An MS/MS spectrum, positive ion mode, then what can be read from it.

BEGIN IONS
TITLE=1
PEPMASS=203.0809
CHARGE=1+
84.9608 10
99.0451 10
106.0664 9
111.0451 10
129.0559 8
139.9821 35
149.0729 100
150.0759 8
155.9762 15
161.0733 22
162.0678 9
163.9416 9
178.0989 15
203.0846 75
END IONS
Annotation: Fragments with one fitting formula: 111.0451 C6H7O2+, 106.0664 C7H8N+, 99.0451 C5H7O2+. Eluted at 112 s.

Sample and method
Source: Homo sapiens
MS platform: Q Exactive
Preparation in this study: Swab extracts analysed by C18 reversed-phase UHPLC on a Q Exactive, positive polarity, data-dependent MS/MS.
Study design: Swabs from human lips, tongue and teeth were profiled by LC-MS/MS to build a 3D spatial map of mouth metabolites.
Run details: material: mouth swab; method: C18 RP-UHPLC, Q Exactive, positive mode
Study: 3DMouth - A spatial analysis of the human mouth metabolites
